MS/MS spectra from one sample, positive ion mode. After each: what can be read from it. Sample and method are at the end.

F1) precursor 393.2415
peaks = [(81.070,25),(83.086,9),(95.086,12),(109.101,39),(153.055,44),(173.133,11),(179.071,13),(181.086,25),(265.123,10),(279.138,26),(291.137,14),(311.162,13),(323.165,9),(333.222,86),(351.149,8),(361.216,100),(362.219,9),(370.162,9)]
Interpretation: Best ion formula, uncertain: C26H33O3+. Estimated probability 0.87. tR 6.6 min.
Annotated peaks: 81.070: C6H9+; 83.086: C6H11+; 95.086: C7H11+; 109.101: C8H13+; 153.055: C8H9O3+; 173.133: C13H17+; 181.086: C10H13O3+; 265.123: C18H17O2+; 279.138: C19H19O2+; 323.165: C21H23O3+ (loss of C5H10); 333.222: C24H29O+ (loss of C2H4O2); 361.216: C25H29O2+ (loss of CH4O)

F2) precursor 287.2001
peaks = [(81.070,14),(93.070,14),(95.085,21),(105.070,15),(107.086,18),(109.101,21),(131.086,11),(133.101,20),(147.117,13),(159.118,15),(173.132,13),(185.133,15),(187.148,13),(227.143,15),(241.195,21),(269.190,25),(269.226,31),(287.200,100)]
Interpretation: Composition C19H27O2+; not identified further. Estimated probability 1.00. tR 6.6 min.
Annotated peaks: 81.070: C6H9+; 93.070: C7H9+; 95.085: C7H11+; 105.070: C8H9+; 107.086: C8H11+; 109.101: C8H13+; 131.086: C10H11+; 133.101: C10H13+; 147.117: C11H15+; 159.118: C12H15+; 173.132: C13H17+; 185.133: C14H17+; 187.148: C14H19+; 227.143: C16H19O+ (loss of C3H8O); 241.195: C18H25+ (loss of CH2O2); 269.190: C19H25O+ (loss of H2O); 287.200: C19H27O2+ precursor

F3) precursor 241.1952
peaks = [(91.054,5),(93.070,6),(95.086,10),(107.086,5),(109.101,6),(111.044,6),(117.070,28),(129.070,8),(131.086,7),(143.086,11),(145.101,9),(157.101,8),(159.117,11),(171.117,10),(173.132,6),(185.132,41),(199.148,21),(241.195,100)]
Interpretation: Best ion formula, uncertain: C18H25+. Estimated probability 0.79. tR 6.6 min.
Annotated peaks: 91.054: C7H7+; 93.070: C7H9+; 95.086: C7H11+; 107.086: C8H11+; 109.101: C8H13+; 117.070: C9H9+; 129.070: C10H9+; 131.086: C10H11+; 143.086: C11H11+ (loss of C7H14); 145.101: C11H13+ (loss of C7H12); 157.101: C12H13+ (loss of C6H12); 159.117: C12H15+ (loss of C6H10); 171.117: C13H15+ (loss of C5H10); 173.132: C13H17+ (loss of C5H8); 185.132: C14H17+ (loss of C4H8); 199.148: C15H19+ (loss of C3H6); 241.195: C18H25+ precursor

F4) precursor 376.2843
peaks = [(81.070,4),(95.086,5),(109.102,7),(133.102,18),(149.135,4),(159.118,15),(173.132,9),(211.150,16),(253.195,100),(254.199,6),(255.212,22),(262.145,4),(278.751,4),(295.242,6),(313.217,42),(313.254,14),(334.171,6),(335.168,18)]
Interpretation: Ion C23H38NO3+, likely [M+NH4]+ of C23H34O3; structure open. Much of the strong signal is not assigned to this ion. tR 6.7 min.

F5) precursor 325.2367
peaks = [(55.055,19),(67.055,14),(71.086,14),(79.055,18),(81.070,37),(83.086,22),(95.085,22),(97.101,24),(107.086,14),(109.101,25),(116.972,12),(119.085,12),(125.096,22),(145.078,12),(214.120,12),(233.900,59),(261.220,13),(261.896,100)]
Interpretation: Composition C19H33O4+; not identified further. Class: Fatty Acyls. This scan alone may not settle the call. Estimated probability 0.93. tR 6.7 min.
Annotated peaks: 55.055: C4H7+; 67.055: C5H7+; 71.086: C5H11+; 79.055: C6H7+; 81.070: C6H9+; 83.086: C6H11+; 95.085: C7H11+; 97.101: C7H13+; 107.086: C8H11+; 109.101: C8H13+; 119.085: C9H11+; 125.096: C8H13O+; 261.220: C18H29O+ (loss of CH2O2 + H2O)

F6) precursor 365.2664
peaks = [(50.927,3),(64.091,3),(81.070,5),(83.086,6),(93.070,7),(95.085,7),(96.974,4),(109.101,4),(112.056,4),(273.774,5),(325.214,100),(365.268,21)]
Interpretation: By mass alone: 95.085 C7H11+, 93.070 C7H9+, 83.086 C6H11+. Formula: undetermined. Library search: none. tR 6.7 min.

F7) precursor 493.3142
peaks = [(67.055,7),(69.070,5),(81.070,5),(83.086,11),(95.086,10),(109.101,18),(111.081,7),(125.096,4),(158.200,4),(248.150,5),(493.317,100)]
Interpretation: By mass alone: 125.096 C8H13O+, 111.081 C7H11O+, 109.101 C8H13+, 95.086 C7H11+, 83.086 C6H11+, 81.070 C6H9+, 69.070 C5H9+, 67.055 C5H7+. Ranked ion formulas (unconfirmed): C28H45O7+ (84% of fragment height). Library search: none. tR 6.8 min.

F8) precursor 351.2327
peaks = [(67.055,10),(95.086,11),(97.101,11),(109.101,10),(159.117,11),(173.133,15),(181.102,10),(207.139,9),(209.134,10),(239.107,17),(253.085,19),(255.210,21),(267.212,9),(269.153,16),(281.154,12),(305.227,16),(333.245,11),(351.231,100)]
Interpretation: Best ion formula, uncertain: C24H31O2+. Possibly formed in the source. Estimated probability 0.75. tR 6.8 min.
Annotated peaks: 67.055: C5H7+; 95.086: C7H11+; 97.101: C7H13+; 109.101: C8H13+; 159.117: C12H15+; 173.133: C13H17+; 181.102: C14H13+; 239.107: C16H15O2+; 255.210: C19H27+ (loss of C5H4O2); 269.153: C18H21O2+ (loss of C6H10); 281.154: C19H21O2+ (loss of C5H10); 305.227: C23H29+ (loss of CH2O2); 351.231: C24H31O2+ precursor

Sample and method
Instrument: Q Exactive
Preparation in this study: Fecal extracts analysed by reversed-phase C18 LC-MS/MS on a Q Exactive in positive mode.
Run type: medium control
Project: ONR Primary - Rat - fecal
Tags: ONR, Stool, metabolomics, sleep, GNPS
MassIVE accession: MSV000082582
